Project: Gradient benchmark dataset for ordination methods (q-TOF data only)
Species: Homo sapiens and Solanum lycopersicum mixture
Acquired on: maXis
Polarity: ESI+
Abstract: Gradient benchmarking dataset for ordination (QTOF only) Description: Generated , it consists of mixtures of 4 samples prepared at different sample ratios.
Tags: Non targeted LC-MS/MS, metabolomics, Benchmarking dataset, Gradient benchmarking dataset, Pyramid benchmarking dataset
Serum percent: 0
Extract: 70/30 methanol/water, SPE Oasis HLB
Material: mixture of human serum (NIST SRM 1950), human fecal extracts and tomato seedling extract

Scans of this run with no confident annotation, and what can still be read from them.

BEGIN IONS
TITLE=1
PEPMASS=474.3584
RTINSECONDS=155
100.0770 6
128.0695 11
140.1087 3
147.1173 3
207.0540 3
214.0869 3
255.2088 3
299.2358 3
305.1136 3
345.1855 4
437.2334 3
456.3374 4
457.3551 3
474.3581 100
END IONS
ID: Tentative composition C29H48NO4+.

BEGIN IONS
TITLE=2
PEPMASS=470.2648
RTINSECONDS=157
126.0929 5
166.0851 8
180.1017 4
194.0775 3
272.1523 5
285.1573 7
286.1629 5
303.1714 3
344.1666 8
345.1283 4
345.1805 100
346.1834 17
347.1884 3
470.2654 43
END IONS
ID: Tentative composition C26H36N3O5+. May be an in-source fragment. Confidence 0.69.
Peak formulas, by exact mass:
- 180.1017 C10H14NO2+
- 344.1666 C23H22NO2+ (loss of C3H14N2O3)
- 345.1805 C19H25N2O4+ (loss of C7H11NO)
- 470.2654 C26H36N3O5+ precursor

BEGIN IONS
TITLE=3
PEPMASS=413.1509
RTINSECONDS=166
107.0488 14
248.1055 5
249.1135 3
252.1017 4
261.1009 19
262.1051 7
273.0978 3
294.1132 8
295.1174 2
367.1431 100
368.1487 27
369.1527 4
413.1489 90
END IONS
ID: C25H21N2O4+; most likely C25H20N2O4 as [M+H]+. No structure assigned. Confidence 0.81.
Peak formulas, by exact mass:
- 107.0488 C7H7O+
- 261.1009 C17H13N2O+ (loss of C8H8O3)
- 294.1132 C18H16NO3+ (loss of C7H5NO)
- 367.1431 C24H19N2O2+ (loss of CH2O2)
- 413.1489 C25H21N2O4+ precursor

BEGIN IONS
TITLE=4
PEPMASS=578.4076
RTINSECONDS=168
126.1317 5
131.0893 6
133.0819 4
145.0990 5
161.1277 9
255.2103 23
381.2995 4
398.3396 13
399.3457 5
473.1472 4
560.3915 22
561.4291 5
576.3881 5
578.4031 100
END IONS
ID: Tentative composition C33H56NO7+.

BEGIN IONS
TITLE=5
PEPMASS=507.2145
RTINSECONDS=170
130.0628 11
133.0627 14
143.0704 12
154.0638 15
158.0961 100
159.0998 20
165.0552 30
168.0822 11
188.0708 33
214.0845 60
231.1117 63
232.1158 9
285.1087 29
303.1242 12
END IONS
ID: Fragments with one fitting formula: 158.0961 C11H12N+.

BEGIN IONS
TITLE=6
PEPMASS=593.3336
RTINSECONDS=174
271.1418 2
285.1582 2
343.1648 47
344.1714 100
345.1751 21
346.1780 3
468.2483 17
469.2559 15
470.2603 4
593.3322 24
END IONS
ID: C33H45N4O6+; most likely C33H44N4O6 as [M+H]+. No structure assigned. Likely class: Tetrapyrroles and derivatives. Confidence 0.73.
Chance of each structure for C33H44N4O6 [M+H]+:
- CCC1=C(C)C(Cc2[nH]c(C=C3N=C(CC4NC(=O)C(C)C4CC)C(C)=C3CCC(=O)O)c(CCC(=O)O)c2C)NC1=O (in silico), p=16%
- other, p=84%
Peak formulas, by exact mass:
- 343.1648 C19H23N2O4+
- 468.2483 C26H34N3O5+ (loss of C7H11NO)
- 469.2559 C28H37O6+ (loss of C5H8N4)
- 593.3322 C33H45N4O6+ precursor

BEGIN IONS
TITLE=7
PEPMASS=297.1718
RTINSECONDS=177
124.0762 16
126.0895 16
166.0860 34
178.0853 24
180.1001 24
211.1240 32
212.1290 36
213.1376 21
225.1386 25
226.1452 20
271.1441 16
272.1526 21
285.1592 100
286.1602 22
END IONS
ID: Fragments with one fitting formula: 124.0762 C7H10NO+.

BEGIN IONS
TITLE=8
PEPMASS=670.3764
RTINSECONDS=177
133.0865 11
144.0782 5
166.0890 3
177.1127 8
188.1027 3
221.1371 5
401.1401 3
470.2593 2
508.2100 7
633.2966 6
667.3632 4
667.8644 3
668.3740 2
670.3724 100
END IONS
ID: Fragments with one fitting formula: 133.0865 C6H13O3+. Possible markers: 133.0865 (polyethylene glycol unit).

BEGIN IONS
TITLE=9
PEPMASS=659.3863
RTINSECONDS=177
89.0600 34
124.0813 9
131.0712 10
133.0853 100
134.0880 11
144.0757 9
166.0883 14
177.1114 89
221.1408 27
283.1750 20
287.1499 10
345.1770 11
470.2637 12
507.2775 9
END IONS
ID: Fragments with one fitting formula: 131.0712 C6H11O3+, 89.0600 C4H9O2+. Possible markers: 89.0600 (polyethylene glycol unit).

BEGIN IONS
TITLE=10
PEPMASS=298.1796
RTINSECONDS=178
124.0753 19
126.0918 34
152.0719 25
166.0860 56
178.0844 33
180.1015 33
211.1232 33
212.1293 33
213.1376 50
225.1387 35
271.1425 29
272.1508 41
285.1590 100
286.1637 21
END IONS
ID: Fragments with one fitting formula: 126.0918 C7H12NO+.

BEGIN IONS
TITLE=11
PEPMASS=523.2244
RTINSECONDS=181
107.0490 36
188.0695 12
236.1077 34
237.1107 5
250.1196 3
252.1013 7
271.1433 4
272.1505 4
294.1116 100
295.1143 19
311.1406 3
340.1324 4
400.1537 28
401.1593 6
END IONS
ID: Tentative composition C32H31N2O5+. Confidence 0.69.
Peak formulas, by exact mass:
- 107.0490 C7H7O+
- 188.0695 C11H10NO2+
- 236.1077 C16H14NO+
- 252.1013 C16H14NO2+
- 271.1433 C16H19N2O2+
- 294.1116 C18H16NO3+
- 400.1537 C25H22NO4+ (loss of C7H9NO)

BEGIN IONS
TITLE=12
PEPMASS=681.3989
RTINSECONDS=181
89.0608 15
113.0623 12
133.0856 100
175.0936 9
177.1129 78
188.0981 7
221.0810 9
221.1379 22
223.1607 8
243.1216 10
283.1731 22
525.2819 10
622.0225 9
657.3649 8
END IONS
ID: Fragments with one fitting formula: 89.0608 C4H9O2+. Possible markers: 89.0608 (polyethylene glycol unit).

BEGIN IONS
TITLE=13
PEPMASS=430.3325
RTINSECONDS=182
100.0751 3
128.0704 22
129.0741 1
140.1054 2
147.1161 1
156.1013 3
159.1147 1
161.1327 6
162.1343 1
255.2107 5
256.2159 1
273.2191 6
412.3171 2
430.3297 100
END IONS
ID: C27H44NO3+; most likely C27H43NO3 as [M+H]+. No structure assigned. Likely class: Steroids and steroid derivatives. Confidence 0.87.
Peak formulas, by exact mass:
- 100.0751 C5H10NO+
- 128.0704 C6H10NO2+
- 147.1161 C11H15+
- 156.1013 C8H14NO2+
- 161.1327 C12H17+
- 255.2107 C19H27+ (loss of C8H17NO3)
- 430.3297 C27H44NO3+ precursor

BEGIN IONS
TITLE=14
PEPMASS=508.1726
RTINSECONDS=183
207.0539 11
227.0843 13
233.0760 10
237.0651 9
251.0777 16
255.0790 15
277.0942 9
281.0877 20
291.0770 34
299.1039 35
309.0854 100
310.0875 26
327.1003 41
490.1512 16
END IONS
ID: Tentative composition C26H26N3O8+. Confidence 0.54.
Peak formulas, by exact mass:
- 207.0539 C10H9NO4+•
- 227.0843 C18H11+
- 233.0760 C8H13N2O6+
- 237.0651 C14H9N2O2+
- 251.0777 C9H15O8+
- 291.0770 C17H11N2O3+
- 299.1039 C16H15N2O4+
- 309.0854 C17H13N2O4+ (loss of C9H13NO4)

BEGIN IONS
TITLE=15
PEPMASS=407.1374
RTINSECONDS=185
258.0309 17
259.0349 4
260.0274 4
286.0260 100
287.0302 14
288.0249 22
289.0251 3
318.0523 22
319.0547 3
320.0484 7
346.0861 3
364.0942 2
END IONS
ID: Amlodipine metabolite M9, CCOC(=O)c1c(COCCN)nc(C)c(C(=O)OC)c1-c1ccccc1Cl; C20H23ClN2O5, [M+H]+. No standard was run. Much of the strong signal is not assigned to this ion.

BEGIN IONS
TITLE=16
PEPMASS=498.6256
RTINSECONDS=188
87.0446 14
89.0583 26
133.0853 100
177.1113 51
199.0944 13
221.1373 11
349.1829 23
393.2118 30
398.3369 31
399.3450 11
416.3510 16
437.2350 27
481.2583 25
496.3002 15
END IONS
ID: Fragments with one fitting formula: 87.0446 C4H7O2+.

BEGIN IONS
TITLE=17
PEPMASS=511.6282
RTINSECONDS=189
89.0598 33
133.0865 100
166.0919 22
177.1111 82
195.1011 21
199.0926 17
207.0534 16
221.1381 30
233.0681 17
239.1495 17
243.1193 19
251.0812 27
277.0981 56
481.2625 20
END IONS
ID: Fragments with one fitting formula: 133.0865 C6H13O3+, 89.0598 C4H9O2+. Possible markers: 133.0865 (polyethylene glycol unit), 89.0598 (polyethylene glycol unit).

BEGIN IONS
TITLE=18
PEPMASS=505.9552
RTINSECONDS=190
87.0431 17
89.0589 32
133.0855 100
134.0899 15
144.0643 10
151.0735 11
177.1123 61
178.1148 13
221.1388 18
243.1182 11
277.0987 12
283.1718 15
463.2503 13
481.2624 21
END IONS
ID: Fragments with one fitting formula: 89.0589 C4H9O2+, 87.0431 C4H7O2+. Possible markers: 89.0589 (polyethylene glycol unit).

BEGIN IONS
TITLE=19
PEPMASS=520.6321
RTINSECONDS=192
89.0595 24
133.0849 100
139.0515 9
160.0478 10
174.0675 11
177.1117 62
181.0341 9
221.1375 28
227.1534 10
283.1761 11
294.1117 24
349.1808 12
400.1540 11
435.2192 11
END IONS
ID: Fragments with one fitting formula: 89.0595 C4H9O2+. Possible markers: 89.0595 (polyethylene glycol unit).

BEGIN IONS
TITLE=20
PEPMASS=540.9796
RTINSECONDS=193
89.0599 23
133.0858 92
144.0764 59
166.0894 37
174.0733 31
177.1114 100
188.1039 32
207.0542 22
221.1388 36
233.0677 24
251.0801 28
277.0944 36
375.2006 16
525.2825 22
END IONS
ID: Fragments with one fitting formula: 144.0764 C5H10N3O2+, 89.0599 C4H9O2+. Possible markers: 89.0599 (polyethylene glycol unit).

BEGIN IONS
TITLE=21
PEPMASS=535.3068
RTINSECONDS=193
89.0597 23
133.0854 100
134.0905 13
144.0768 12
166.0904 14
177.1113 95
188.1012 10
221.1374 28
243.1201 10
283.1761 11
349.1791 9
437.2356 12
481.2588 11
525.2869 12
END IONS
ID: Fragments with one fitting formula: 89.0597 C4H9O2+. Possible markers: 89.0597 (polyethylene glycol unit).

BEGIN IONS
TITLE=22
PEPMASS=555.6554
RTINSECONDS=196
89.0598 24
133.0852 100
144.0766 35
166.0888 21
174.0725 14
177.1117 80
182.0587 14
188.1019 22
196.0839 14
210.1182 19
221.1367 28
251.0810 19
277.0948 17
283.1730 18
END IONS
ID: Fragments with one fitting formula: 144.0766 C5H10N3O2+, 89.0598 C4H9O2+. Possible markers: 89.0598 (polyethylene glycol unit).

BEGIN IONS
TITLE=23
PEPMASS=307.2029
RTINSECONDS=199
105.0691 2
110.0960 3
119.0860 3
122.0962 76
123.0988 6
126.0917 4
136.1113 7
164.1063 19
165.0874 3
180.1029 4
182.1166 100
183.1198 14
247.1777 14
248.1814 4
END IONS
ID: Tentative composition C17H27N2O3+. Confidence 0.51.
Peak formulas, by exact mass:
- 122.0962 C8H12N+ (loss of C9H15NO3)
- 126.0917 C7H12NO+ (loss of C10H15NO2)
- 136.1113 C9H14N+ (loss of C8H13NO3)
- 164.1063 C10H14NO+ (loss of C7H13NO2)
- 180.1029 C10H14NO2+ (loss of C7H13NO)
- 182.1166 C10H16NO2+ (loss of C7H11NO)

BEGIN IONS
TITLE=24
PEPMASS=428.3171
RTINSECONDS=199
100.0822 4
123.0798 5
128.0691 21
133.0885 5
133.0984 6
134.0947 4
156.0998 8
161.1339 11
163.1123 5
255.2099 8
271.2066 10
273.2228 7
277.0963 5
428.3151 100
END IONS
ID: Tentative composition C27H42NO3+.

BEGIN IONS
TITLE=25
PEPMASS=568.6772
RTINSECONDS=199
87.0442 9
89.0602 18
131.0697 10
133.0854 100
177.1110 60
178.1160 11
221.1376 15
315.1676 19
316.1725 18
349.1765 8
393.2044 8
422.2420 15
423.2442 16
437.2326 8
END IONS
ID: Fragments with one fitting formula: 89.0602 C4H9O2+, 87.0442 C4H7O2+. Possible markers: 89.0602 (polyethylene glycol unit).

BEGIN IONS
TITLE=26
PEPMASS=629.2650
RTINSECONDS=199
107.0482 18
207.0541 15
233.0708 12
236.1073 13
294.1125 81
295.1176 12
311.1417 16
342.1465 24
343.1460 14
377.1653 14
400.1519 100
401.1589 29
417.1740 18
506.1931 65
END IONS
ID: Tentative composition C39H37N2O6+. Confidence 0.70.
Peak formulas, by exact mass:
- 107.0482 C7H7O+
- 207.0541 C10H9NO4+•
- 233.0708 C15H9N2O+
- 236.1073 C16H14NO+
- 294.1125 C18H16NO3+
- 311.1417 C23H19O+
- 342.1465 C20H22O5+•
- 343.1460 C22H19N2O2+
- 377.1653 C26H21N2O+
- 417.1740 C29H23NO2+•

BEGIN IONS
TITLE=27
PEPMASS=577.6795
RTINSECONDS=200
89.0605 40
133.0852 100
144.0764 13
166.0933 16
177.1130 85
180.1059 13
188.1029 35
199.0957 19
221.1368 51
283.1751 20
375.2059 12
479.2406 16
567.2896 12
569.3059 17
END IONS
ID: Fragments with one fitting formula: 144.0764 C5H10N3O2+, 89.0605 C4H9O2+. Possible markers: 89.0605 (polyethylene glycol unit).

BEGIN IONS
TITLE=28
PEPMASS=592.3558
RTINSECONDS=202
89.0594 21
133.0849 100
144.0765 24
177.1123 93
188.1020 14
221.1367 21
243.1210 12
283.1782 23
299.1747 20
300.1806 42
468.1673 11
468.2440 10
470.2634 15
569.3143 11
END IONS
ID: Fragments with one fitting formula: 144.0765 C5H10N3O2+, 89.0594 C4H9O2+. Possible markers: 89.0594 (polyethylene glycol unit).

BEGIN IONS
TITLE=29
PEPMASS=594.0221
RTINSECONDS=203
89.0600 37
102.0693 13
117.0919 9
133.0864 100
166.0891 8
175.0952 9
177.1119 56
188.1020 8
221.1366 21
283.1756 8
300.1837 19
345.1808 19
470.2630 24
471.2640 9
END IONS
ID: Fragments with one fitting formula: 133.0864 C6H13O3+, 117.0919 C6H13O2+, 89.0600 C4H9O2+. Possible markers: 133.0864 (polyethylene glycol unit), 89.0600 (polyethylene glycol unit).
